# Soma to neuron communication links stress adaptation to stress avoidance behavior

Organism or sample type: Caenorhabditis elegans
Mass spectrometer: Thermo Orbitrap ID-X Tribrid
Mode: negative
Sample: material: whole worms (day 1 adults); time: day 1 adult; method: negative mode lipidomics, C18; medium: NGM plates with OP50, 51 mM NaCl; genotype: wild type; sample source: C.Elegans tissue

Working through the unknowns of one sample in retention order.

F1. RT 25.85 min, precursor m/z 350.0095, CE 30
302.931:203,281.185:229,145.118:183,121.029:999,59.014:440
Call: Not annotated.

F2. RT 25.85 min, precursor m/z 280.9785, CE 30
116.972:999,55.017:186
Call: Reads as salt cluster ion (C6H9O6ClNa3-). This scan alone may not settle the call. Estimated probability 0.93. The spectrum may be mixed.

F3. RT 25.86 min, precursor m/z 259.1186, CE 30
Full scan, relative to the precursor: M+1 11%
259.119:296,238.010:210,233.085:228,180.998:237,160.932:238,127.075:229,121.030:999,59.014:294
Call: Tentative composition C12H19O6-. This scan alone may not settle the call. Estimated probability 0.88.
Ranked candidates for C12H20O6 [M-H]-: ditert-butyl (E)-but-2-enediperoxoate, CC(C)(C)OOC(=O)C=CC(=O)OOC(C)(C)C: 0.21; other: 0.79
Assigned peaks: 59.014: C2H3O2-; 121.030: C7H5O2-; 259.119: C12H19O6- precursor

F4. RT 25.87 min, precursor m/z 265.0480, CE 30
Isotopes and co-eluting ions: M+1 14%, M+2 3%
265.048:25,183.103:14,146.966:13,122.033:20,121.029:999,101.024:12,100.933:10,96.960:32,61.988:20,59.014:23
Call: Tentative formulas, best first: C9H14O7P- (score 0.89, explains 61%). If right, neutral C9H15O7P, [M-H]-.

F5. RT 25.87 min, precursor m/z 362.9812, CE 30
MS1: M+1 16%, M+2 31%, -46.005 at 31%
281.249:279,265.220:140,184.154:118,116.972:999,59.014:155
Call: Reads as salt cluster ion (C8H12O8ClNa4-). Estimated probability 0.89.

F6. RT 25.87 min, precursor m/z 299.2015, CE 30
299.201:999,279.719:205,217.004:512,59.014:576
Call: Tentative composition C20H27O2-. This scan alone may not settle the call. The spectrum may be mixed.

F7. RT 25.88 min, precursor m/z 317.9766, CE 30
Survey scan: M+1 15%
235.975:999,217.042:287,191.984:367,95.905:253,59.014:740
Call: Reads as inorganic or metal-containing ion. Estimated probability 0.65.

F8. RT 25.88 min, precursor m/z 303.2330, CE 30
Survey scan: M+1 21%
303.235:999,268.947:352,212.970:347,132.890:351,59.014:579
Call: The ion is C20H31O2-. This scan alone may not settle the call.

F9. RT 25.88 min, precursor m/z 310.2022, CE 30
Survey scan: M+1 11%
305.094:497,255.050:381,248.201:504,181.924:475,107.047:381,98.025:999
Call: The ion is C17H28NO4-. This scan alone may not settle the call. Much of the strong signal is not assigned to this ion.

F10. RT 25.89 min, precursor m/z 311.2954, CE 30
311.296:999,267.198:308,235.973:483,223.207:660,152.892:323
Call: Tentative composition C20H39O2-. The spectrum may be mixed.

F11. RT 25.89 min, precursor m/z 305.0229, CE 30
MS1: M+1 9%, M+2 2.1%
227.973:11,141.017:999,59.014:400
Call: Reads as salt cluster ion (C8H12O8Na3-). Estimated probability 0.97.

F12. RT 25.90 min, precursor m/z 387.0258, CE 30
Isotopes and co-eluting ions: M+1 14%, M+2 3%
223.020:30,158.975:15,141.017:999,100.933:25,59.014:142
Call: Reads as salt cluster ion (C10H15O10Na4-). Estimated probability 0.86.

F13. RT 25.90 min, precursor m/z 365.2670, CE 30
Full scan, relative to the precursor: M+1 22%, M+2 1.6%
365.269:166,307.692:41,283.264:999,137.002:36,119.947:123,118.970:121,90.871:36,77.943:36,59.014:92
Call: Tentative composition C20H38NaO4-. This ion alone may not settle the call. Estimated probability 0.74.
Assigned peaks: 59.014: C2H3O2-; 283.264: C18H35O2- (loss of C2H3NaO2); 365.269: C20H38NaO4- precursor

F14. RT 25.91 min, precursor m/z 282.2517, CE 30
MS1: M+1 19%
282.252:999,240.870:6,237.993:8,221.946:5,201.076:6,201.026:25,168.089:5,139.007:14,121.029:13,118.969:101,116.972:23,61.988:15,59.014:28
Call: Tentative composition C18H33O2-. What was isolated is the M+1 isotope of that ion.

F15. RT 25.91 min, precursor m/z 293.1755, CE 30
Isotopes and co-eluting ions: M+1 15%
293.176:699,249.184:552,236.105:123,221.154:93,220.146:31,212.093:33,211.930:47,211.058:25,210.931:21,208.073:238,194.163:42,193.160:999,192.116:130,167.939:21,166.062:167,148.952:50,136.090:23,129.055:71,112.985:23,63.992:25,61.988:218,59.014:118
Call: The ion is C17H25O4-. This scan alone may not settle the call. Estimated probability 0.97.
Assigned peaks: 59.014: C2H3O2-; 129.055: C6H9O3-; 192.116: C12H16O2-•; 193.160: C13H21O-; 221.154: C14H21O2- (loss of C3H4O2); 236.105: C13H16O4-•; 293.176: C17H25O4- precursor
